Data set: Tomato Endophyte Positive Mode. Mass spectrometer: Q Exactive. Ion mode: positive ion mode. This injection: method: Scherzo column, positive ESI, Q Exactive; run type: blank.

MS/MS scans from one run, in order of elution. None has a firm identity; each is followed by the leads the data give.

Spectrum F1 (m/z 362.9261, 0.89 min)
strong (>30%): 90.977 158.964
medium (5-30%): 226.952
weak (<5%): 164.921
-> Probably not a sample metabolite as such: salt cluster ion, C5H5O10Na6+.

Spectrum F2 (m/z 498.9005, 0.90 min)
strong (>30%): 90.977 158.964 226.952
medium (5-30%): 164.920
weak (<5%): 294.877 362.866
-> Probably not a sample metabolite as such: salt cluster ion, C7H3O10F6Na6+.

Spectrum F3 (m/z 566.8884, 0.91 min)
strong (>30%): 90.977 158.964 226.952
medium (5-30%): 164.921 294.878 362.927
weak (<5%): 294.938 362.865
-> Likely inorganic or metal-containing ion.

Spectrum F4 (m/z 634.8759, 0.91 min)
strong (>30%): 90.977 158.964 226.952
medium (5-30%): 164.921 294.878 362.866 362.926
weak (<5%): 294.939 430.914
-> Likely inorganic or metal-containing ion.

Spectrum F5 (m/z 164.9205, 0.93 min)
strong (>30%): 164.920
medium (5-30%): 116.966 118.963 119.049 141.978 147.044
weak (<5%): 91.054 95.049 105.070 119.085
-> No annotation.

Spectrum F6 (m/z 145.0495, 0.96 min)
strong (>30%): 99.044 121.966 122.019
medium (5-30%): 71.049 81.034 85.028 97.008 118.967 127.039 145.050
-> The ion is C6H9O4+. A better scan would help confirm this. Some main peaks are unassigned, so the spectrum may be mixed.

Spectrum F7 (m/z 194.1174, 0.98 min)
strong (>30%): 135.044 [C8H7O2+] 194.118 [C11H16NO2+ (precursor)]
medium (5-30%): 107.049 [C7H7O+] 113.964 131.974 184.956
weak (<5%): 166.946 170.973 171.026 188.925
-> The ion is C11H16NO2+. A better scan would help confirm this.

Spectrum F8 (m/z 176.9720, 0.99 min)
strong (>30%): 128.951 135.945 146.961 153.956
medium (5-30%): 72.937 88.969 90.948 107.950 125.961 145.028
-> Likely inorganic or metal-containing ion.

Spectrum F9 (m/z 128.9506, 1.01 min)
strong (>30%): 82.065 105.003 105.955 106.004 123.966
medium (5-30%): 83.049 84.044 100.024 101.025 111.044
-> No confident match or formula.

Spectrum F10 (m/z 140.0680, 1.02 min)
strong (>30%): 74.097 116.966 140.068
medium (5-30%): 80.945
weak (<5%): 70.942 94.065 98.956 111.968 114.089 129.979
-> Likely inorganic or metal-containing ion.

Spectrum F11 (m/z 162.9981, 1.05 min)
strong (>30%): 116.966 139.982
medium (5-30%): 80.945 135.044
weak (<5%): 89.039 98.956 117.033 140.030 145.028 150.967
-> Likely inorganic or metal-containing ion.

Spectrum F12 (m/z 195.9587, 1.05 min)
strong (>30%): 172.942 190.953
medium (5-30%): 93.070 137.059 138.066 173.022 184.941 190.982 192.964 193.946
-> Likely inorganic or metal-containing ion. A better scan would help confirm this.

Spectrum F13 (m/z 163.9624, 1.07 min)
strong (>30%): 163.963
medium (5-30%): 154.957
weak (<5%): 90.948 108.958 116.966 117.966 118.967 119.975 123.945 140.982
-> Likely inorganic or metal-containing ion.

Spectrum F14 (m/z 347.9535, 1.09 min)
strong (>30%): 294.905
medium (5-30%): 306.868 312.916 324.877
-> Likely inorganic or metal-containing ion.

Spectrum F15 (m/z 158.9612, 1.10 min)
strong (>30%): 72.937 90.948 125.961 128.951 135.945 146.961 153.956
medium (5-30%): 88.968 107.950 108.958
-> Likely inorganic or metal-containing ion.

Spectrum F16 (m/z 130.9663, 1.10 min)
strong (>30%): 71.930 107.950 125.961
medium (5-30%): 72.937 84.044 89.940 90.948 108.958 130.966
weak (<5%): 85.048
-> Likely inorganic or metal-containing ion.

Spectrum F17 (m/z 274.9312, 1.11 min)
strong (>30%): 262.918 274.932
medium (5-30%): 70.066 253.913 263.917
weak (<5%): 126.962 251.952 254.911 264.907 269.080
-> Likely inorganic or metal-containing ion.

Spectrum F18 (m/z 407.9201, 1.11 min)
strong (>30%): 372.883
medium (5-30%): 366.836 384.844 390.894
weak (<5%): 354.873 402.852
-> Tentative formulas, best first: C12H11BrNO6S2+, score 0.10. Mass differences fit NH3 to 390.894, H2O + NH3 to 372.883.

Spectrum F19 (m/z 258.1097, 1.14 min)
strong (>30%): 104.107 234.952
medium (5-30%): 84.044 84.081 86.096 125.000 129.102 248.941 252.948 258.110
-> Best ion formula, uncertain: C8H21NO6P+. Some main peaks are unassigned, so the spectrum may be mixed.

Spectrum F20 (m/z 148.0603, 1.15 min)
strong (>30%): 84.045 [C4H6NO+]
medium (5-30%): 97.008 102.055 [C4H8NO2+] 107.950 125.961 130.029 130.050 [C5H8NO3+] 130.966
weak (<5%): 71.930 148.060 [C5H10NO4+ (precursor)]
-> [M+H]+ of C5H9NO4, probably glutamic acid, NC(CCC(=O)O)C(=O)O. A better scan would help confirm this.
Structure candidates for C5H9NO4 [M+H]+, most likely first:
glutamic acid, NC(CCC(=O)O)C(=O)O (0.88)
not listed (0.12)

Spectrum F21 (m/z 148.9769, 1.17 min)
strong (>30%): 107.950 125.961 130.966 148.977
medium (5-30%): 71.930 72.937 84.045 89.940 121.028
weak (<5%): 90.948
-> Probably not a sample metabolite as such: iron adduct ion, FeC2H7NO3+.

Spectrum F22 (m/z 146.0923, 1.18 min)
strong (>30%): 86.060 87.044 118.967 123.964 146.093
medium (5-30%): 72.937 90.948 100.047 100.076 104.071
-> The ion is C5H12N3O2+. A better scan would help confirm this.

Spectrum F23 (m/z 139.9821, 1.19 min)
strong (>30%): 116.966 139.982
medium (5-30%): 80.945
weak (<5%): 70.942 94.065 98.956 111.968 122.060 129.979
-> Likely inorganic or metal-containing ion.

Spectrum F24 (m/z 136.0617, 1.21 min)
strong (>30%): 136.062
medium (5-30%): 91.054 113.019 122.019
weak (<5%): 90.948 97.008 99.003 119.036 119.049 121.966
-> The ion is C5H6N5+.

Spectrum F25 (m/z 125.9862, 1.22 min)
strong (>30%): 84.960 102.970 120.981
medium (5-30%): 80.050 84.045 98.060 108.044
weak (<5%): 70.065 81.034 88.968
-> Probably not a sample metabolite as such: calcium adduct ion, CaC3H4NO2+.

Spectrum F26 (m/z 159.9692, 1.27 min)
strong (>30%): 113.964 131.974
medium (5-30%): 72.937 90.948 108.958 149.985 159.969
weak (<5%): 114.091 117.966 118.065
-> Likely inorganic or metal-containing ion.

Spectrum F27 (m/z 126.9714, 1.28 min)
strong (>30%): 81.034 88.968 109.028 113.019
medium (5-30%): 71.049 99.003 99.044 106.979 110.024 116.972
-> No confident match or formula.

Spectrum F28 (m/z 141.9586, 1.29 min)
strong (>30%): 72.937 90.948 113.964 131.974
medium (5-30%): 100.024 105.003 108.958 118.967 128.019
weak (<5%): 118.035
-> Likely inorganic or metal-containing ion.

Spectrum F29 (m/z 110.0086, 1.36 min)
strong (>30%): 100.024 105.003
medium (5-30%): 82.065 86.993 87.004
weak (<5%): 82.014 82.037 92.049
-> Probably not a sample metabolite as such: magnesium adduct ion, MgC3H4NO2+.

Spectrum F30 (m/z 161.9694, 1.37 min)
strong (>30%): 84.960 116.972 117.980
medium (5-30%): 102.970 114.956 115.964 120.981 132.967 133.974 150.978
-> Likely inorganic or metal-containing ion.
